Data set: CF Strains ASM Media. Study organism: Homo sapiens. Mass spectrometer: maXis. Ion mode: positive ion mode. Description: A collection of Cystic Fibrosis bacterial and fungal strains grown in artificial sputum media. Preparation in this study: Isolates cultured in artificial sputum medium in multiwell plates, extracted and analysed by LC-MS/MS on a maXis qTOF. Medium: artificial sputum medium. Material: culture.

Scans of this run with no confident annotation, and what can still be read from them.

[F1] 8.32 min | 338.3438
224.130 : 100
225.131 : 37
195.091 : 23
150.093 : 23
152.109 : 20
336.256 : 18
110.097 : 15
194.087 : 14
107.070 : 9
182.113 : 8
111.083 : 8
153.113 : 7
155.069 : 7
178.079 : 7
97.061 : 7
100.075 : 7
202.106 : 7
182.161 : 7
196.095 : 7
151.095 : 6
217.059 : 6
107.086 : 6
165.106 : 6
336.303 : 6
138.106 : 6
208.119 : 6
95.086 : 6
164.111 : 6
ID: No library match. No formula scored well. Low-mass fragments fit 110.097 C7H12N+, 107.086 C8H11+, 107.070 C4H11O3+, 95.086 C7H11+.

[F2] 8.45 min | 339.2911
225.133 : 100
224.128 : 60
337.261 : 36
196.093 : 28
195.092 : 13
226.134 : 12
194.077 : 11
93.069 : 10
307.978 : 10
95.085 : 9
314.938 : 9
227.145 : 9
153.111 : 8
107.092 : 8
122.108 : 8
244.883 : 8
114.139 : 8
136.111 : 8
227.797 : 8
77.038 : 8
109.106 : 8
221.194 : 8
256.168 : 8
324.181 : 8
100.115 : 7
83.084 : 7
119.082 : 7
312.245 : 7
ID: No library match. No formula scored well. Low-mass fragments fit 83.084 C6H11+.

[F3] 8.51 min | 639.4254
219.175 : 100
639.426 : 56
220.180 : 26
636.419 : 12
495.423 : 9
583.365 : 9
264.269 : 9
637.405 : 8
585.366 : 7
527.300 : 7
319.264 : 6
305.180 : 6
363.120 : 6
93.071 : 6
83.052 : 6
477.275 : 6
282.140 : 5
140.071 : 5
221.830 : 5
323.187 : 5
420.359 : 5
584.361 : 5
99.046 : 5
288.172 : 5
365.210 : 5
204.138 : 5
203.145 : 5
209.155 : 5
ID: Ion formula probably C39H59O7+. Another ion of the same compound would help confirm this. Estimated probability 0.70.
Fragment ions: 639.426 C39H59O7+ precursor; 583.365 C35H51O7+ loss of C4H8; 527.300 C31H43O7+; 495.423 C34H55O2+; 365.210 C24H29O3+; 323.187 C18H27O5+; 319.264 C21H35O2+; 219.175 C15H23O+; 209.155 C13H21O2+; 203.145 C14H19O+; 93.071 C7H9+

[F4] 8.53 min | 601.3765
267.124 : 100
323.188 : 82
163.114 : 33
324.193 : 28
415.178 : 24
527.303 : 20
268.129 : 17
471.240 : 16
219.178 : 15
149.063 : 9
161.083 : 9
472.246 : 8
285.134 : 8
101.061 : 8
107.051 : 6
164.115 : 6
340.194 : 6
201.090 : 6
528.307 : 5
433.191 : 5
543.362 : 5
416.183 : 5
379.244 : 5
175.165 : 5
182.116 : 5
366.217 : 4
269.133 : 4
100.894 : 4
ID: Ion C35H53O8+, likely [M+H]+ of C35H52O8; structure open. Likely class: Benzene and substituted derivatives. Estimated probability 0.77.
Ranked candidates for C35H52O8 [M+H]+: CC(C)(C)c1cc(CCC(=O)OCC(CO)(CO)COC(=O)CCc2cc(C(C)(C)C)c(O)c(C(C)(C)C)c2)ccc1O (in silico) 0.12; other 0.88
Fragment ions: 527.303 C31H43O7+ loss of C4H10O; 471.240 C27H35O7+; 415.178 C23H27O7+; 323.188 C18H27O5+; 285.134 C14H21O6+; 267.124 C14H19O5+; 201.090 C13H13O2+; 101.061 C5H9O2+

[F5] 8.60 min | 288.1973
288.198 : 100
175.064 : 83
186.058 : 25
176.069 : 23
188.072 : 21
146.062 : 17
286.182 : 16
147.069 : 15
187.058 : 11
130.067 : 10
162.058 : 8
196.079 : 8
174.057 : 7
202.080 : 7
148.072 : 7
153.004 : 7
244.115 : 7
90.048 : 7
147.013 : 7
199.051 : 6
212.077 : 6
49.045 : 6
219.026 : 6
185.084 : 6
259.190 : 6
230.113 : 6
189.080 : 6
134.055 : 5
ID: Ion formula probably C18H26NO2+.

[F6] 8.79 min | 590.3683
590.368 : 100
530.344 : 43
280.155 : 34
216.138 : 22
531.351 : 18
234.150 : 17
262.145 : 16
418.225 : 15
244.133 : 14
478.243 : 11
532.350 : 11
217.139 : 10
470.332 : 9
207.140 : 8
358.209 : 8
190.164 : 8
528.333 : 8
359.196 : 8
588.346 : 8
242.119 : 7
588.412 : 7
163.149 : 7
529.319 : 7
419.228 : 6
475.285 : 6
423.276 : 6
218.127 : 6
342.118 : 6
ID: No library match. No formula scored well. Neutral losses: C2H4O2 to 530.344. Low-mass fragments fit 163.149 C12H19+.

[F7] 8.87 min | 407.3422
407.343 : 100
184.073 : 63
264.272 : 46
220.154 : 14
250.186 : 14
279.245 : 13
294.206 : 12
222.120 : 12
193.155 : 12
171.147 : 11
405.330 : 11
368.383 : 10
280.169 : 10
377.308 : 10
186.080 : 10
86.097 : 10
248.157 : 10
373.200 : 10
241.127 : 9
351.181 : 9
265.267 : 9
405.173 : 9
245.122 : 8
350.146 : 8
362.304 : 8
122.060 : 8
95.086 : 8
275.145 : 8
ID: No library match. No formula scored well. Low-mass fragments fit 95.086 C7H11+, 86.097 C5H12N+.

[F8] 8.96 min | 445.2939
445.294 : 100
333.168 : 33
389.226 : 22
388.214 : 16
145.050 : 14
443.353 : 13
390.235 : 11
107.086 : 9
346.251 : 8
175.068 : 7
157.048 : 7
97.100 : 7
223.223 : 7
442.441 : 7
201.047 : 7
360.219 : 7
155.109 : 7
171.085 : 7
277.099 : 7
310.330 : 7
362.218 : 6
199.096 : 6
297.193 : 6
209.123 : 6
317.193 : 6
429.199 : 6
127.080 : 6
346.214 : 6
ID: Ion formula probably C25H42NaO5+. Another ion of the same compound would help confirm this.

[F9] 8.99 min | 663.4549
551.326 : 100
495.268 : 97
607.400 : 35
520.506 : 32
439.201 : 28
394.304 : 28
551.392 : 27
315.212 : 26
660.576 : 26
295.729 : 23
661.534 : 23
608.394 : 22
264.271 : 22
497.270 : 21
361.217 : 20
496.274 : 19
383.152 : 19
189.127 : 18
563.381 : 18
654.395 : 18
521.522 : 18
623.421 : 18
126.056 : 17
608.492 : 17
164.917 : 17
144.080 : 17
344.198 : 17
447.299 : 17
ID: Tentatively Tris(2,4-di-tert-butylphenyl)phosphate, CC(C)(C)c1ccc(OP(=O)(Oc2ccc(C(C)(C)C)cc2C(C)(C)C)Oc2ccc(C(C)(C)C)cc2C(C)(C)C)c(C(C)(C)C)c1 or a related isomer (C42H63O4P, [M+H]+).

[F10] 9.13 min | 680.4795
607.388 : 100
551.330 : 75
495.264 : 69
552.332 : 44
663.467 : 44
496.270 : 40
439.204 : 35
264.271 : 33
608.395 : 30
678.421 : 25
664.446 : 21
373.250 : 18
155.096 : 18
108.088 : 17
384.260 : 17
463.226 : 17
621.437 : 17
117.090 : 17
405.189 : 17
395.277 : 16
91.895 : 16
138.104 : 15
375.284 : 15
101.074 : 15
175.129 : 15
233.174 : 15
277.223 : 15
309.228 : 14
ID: Ion formula probably C42H67NO4P+. This scan alone may not settle the call. Estimated probability 0.77.
Fragment ions: 664.446 C41H63NO4P+ loss of CH4; 607.388 C38H56O4P+ loss of C4H11N; 551.330 C34H48O4P+; 495.264 C30H40O4P+; 439.204 C26H32O4P+; 264.271 C18H34N+

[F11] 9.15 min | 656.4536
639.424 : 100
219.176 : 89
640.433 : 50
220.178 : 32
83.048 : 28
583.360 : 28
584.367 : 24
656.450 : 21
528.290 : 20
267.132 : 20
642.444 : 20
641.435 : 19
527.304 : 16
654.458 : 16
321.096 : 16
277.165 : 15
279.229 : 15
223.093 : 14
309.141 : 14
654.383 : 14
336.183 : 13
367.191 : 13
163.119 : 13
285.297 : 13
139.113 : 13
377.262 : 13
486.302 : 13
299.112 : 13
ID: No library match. Formula candidates: C34H67NNaO7S+, score 0.18. Neutral losses: NH3 to 639.424. Low-mass fragments fit 139.113 C9H15O+.

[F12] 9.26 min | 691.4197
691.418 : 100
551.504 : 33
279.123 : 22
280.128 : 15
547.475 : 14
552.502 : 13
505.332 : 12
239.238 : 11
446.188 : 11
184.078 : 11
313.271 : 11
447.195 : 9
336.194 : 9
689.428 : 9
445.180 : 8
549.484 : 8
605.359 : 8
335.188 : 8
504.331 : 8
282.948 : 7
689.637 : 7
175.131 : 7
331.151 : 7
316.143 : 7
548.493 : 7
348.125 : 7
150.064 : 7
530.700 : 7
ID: Ion formula C40H60NaO8+; adduct and structure open. Another ion of the same compound would help confirm this.

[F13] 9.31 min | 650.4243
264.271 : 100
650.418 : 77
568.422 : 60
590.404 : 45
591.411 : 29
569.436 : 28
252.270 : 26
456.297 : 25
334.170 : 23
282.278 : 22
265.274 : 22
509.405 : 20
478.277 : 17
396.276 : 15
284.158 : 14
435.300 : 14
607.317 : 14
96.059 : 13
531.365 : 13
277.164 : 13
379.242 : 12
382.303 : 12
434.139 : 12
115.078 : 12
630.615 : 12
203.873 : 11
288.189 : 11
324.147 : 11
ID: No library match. No formula scored well. Neutral losses: C2H4O2 to 590.404, C2H8NO4P to 509.405.

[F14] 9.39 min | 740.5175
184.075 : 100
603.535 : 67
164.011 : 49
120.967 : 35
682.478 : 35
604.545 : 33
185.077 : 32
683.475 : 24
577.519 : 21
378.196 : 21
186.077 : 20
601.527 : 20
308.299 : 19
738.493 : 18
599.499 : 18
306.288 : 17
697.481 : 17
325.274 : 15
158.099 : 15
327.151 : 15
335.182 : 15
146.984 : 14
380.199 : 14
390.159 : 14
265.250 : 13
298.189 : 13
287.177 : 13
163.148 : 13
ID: Ion formula probably C41H75NO8P+. This scan alone may not settle the call. Estimated probability 0.72.
Fragment ions: 697.481 C39H70O8P+ loss of C2H5N; 682.478 C38H69NO7P+ loss of C3H6O; 603.535 C39H71O4+; 577.519 C37H69O4+; 335.182 C26H23+; 325.274 C20H37O3+; 164.011 C4H7NO4P+; 163.148 C12H19+; 146.984 C4H4O4P+; 120.967 C2H2O4P+

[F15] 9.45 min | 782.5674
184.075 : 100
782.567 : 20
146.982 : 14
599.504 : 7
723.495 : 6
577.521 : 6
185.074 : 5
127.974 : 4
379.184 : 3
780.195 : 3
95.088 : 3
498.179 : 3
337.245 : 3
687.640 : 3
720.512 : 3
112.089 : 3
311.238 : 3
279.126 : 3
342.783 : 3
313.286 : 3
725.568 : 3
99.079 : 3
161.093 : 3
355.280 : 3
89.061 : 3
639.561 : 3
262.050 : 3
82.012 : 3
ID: Tentatively the lipid PC 36:4 (C44H80NO8P, [M+H]+). Estimated probability 0.66.
Fragment ions: 782.567 C44H81NO8P+ precursor; 723.495 C41H72O8P+ loss of C3H9N; 599.504 C39H67O4+; 577.521 C37H69O4+

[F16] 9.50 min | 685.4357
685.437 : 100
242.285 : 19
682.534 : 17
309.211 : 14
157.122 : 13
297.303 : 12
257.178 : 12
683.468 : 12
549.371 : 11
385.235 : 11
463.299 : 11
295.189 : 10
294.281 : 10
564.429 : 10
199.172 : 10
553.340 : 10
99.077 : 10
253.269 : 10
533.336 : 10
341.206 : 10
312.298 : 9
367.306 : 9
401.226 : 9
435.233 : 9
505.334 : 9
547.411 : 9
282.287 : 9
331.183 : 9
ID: Ion formula C42H63NaO4P+; adduct and structure open. Another ion of the same compound would help confirm this.

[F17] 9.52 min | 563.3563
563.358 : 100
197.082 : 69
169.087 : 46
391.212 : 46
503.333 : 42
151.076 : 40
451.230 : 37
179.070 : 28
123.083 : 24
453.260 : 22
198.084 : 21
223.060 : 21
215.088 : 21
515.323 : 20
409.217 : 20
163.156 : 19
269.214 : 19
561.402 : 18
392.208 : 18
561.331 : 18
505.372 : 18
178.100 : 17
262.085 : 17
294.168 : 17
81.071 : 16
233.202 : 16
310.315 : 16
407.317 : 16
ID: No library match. No formula scored well. Neutral losses: C2H4O2 to 503.333. Low-mass fragments fit 163.156 C6H19N4O+, 81.071 C6H9+.

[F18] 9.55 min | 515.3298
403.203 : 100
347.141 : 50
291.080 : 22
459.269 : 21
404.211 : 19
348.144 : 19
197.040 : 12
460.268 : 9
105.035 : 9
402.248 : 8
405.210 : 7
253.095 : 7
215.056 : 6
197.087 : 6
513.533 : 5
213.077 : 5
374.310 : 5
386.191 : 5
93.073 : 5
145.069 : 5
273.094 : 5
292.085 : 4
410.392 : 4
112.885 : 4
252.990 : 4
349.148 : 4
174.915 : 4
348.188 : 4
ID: Ion C31H48O4P+, likely [M+H]+ of C31H47O4P; structure open. Estimated probability 0.84.
Ranked candidates for C31H47O4P [M+H]+: CC(=O)CP(=O)(Oc1ccc(C(C)(C)C)cc1C(C)(C)C)Oc1ccc(C(C)(C)C)cc1C(C)(C)C (in silico) 0.06; CC(C)(C)c1cc2c(c(C(C)(C)C)c1)OP(=O)(O)Oc1c(cc(C(C)(C)C)cc1C(C)(C)C)CCC2 0.06; other 0.88
Fragment ions: 459.269 C27H40O4P+ loss of C4H8; 403.203 C23H32O4P+; 347.141 C19H24O4P+; 291.080 C15H16O4P+; 105.035 C7H5O+

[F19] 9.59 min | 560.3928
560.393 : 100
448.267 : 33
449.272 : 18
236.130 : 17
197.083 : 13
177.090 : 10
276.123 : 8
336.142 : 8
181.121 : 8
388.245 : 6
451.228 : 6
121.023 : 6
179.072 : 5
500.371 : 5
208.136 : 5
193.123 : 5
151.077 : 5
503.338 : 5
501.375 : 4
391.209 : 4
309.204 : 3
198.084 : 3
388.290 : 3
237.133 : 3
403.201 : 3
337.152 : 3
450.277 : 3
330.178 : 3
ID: Ion formula probably C31H55NNaO6+. This scan alone may not settle the call. Estimated probability 0.73.
Fragment ions: 560.393 C31H55NNaO6+ precursor; 500.371 C29H51NNaO4+ loss of C2H4O2; 448.267 C23H39NNaO6+; 391.209 C20H32NaO6+; 388.245 C21H35NNaO4+; 336.142 C15H23NNaO6+; 276.123 C15H18NO4+; 236.130 C13H18NO3+; 193.123 C12H17O2+
